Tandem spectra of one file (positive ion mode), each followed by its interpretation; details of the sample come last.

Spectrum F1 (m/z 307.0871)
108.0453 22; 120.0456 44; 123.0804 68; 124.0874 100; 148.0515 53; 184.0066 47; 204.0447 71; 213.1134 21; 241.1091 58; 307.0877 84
[M+H]+ of C13H14N4O3S, probably Cc1cc(C)nc(NS(=O)(=O)c2ccc(NC=O)cc2)n1. Likely class: Benzene and substituted derivatives. It comes off at 3.2 min.
Peaks:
- 108.0453 C6H6NO+
- 120.0456 C7H6NO+ (*c1ccc(NC=O)cc1)
- 123.0804 C8H11O+
- 124.0874 C6H10N3+ (*Nc1nc(C)cc(C)n1)
- 148.0515 C7H6N3O+
- 184.0066 C7H6NO3S+ (*S(=O)(=O)c1ccc(NC=O)cc1)
- 204.0447 C6H10N3O3S+
- 213.1134 C12H13N4+ loss of CH2O3S
- 241.1091 C13H13N4O+ loss of H2O2S
- 307.0877 C13H15N4O3S+ precursor
Candidates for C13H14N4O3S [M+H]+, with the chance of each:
- Cc1cc(C)nc(NS(=O)(=O)c2ccc(NC=O)cc2)n1 0.72
- other 0.28

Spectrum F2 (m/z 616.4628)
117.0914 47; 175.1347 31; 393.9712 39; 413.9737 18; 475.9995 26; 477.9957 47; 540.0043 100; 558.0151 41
Ion formula C30H66NO11+; adduct and structure open. A better scan would help confirm this. Much of the strong signal is not assigned to this ion. It comes off at 5.9 min.

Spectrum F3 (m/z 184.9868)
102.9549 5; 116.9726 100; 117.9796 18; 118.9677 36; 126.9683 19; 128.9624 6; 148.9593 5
Likely inorganic or metal-containing ion. It comes off at 11.9 min.

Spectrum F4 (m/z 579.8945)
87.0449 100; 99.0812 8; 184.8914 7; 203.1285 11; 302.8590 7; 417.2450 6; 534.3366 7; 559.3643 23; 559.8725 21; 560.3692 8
No annotation. It comes off at 8.4 min.

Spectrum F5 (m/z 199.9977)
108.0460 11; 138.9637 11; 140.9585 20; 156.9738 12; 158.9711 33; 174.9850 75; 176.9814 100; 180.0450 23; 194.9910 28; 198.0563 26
Likely inorganic or metal-containing ion. It comes off at 3.3 min.

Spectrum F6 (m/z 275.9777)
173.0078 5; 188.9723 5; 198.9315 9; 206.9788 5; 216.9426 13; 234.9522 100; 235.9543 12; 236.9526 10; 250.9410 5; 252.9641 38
Likely inorganic or metal-containing ion. It comes off at 4.5 min.

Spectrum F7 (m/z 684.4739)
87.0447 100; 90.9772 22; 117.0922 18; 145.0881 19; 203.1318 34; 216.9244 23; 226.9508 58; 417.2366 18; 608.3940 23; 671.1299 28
Not annotated. It comes off at 11.5 min.

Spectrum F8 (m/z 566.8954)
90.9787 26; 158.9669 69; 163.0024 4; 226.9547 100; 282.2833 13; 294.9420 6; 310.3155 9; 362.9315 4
Likely inorganic or metal-containing ion. It comes off at 11.2 min.

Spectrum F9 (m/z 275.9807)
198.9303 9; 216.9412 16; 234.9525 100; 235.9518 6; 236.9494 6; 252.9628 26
Likely inorganic or metal-containing ion. It comes off at 3.4 min.

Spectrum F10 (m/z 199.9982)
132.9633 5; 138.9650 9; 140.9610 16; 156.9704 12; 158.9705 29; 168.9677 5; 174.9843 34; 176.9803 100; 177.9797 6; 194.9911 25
Likely inorganic or metal-containing ion. It comes off at 5.4 min.

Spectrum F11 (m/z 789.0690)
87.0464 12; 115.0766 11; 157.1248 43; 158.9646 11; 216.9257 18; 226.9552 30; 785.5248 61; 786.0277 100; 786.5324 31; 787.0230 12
Unassigned. It comes off at 10.6 min.

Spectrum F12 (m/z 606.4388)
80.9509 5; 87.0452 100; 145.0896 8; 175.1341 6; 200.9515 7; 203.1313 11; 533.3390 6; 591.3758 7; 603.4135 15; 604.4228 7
Candidate ion formulas, none certain: C35H60NO7+, score 0.16; C32H64NO7S+, score 0.10. It comes off at 8.5 min.

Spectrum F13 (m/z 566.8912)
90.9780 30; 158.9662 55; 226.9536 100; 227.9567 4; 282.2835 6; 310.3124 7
Likely inorganic or metal-containing ion. It comes off at 11.6 min.

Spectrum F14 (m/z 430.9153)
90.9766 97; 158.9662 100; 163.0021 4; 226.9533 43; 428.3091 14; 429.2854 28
Likely salt cluster ion: C6H6O12Na7+. It comes off at 11.9 min.

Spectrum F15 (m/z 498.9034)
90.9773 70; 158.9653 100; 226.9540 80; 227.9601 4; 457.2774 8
Likely salt cluster ion: C7H3O10F6Na6+. It comes off at 11.7 min.

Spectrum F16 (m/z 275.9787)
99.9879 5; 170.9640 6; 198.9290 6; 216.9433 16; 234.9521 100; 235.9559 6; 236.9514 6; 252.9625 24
Likely inorganic or metal-containing ion. It comes off at 4.0 min.

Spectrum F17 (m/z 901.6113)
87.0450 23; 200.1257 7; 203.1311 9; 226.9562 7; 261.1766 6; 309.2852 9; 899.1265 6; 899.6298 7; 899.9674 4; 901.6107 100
No annotation. It comes off at 10.6 min.

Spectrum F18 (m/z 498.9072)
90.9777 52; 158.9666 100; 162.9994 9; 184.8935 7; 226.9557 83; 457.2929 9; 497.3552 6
Likely salt cluster ion: C7H3O10F6Na6+. It comes off at 11.1 min.

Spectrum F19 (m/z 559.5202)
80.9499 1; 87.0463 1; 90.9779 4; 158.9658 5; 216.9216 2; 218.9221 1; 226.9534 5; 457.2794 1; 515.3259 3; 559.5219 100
Likely inorganic or metal-containing ion. It comes off at 11.4 min.

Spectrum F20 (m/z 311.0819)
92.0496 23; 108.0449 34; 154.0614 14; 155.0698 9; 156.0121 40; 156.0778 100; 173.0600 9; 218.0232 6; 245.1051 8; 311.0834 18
[M+H]+ of C12H14N4O4S, probably Sulfadimethoxine, COc1cc(NS(=O)(=O)c2ccc(N)cc2)nc(OC)n1. Likely class: Benzene and substituted derivatives. It comes off at 4.2 min.
Peaks:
- 92.0496 C6H6N+ (*c1ccc(N)cc1)
- 108.0449 C6H6NO+
- 154.0614 C6H8N3O2+ (*Nc1cc(OC)nc(OC)n1)
- 155.0698 C8H11O3+
- 156.0121 C6H6NO2S+ (*S(=O)(=O)c1ccc(N)cc1)
- 156.0778 C6H10N3O2+ (*Nc1cc(OC)nc(OC)n1)
- 218.0232 C6H8N3O4S+ (*S(=O)(=O)Nc1cc(OC)nc(OC)n1)
- 245.1051 C12H13N4O2+ loss of H2O2S
- 311.0834 C12H15N4O4S+ precursor
Candidates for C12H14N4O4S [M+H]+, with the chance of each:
- Sulfadimethoxine, COc1cc(NS(=O)(=O)c2ccc(N)cc2)nc(OC)n1 0.79
- sulphamoprine, COc1cc(OC)nc(NS(=O)(=O)c2ccc(N)cc2)n1 0.09
- Sulfadoxine, COc1ncnc(NS(=O)(=O)c2ccc(N)cc2)c1OC 0.05
- other 0.07

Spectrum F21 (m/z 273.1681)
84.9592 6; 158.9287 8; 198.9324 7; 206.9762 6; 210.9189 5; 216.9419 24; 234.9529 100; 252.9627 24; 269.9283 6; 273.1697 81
Likely inorganic or metal-containing ion. It comes off at 3.7 min.

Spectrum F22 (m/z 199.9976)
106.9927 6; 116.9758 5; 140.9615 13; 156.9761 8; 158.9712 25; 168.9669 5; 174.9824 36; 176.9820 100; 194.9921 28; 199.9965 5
Likely inorganic or metal-containing ion. It comes off at 4.8 min.

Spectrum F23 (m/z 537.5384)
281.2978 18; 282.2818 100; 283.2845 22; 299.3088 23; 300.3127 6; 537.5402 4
Best ion formula, uncertain: C34H69N2O2+. A better scan would help confirm this. It comes off at 11.5 min.

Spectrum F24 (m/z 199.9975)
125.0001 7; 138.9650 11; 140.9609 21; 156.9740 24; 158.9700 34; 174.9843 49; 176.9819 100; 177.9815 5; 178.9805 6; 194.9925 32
Likely inorganic or metal-containing ion. It comes off at 4.4 min.

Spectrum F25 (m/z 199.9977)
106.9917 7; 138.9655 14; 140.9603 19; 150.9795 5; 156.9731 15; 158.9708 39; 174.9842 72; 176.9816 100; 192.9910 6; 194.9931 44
Likely inorganic or metal-containing ion. It comes off at 3.7 min.

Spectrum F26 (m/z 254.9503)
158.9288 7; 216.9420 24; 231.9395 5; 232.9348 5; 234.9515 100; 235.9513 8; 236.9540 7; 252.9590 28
Likely inorganic or metal-containing ion. It comes off at 3.0 min.

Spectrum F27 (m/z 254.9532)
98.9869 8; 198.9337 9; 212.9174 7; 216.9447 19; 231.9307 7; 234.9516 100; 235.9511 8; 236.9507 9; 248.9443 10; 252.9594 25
Likely inorganic or metal-containing ion. It comes off at 3.2 min.

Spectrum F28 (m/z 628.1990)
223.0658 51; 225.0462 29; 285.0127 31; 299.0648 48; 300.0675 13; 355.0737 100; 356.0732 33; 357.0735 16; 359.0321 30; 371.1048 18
Likely siloxane background ion. It comes off at 8.5 min.

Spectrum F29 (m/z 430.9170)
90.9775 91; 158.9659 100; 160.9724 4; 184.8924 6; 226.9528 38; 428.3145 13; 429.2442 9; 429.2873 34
Likely salt cluster ion: C6H6O12Na7+. It comes off at 11.3 min.

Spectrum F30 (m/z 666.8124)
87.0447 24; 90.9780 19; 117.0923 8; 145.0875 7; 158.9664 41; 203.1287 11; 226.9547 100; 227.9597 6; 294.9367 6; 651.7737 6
Likely inorganic or metal-containing ion. It comes off at 11.2 min.

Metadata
Organism or sample type: Mus musculus
Instrument: maXis
Preparation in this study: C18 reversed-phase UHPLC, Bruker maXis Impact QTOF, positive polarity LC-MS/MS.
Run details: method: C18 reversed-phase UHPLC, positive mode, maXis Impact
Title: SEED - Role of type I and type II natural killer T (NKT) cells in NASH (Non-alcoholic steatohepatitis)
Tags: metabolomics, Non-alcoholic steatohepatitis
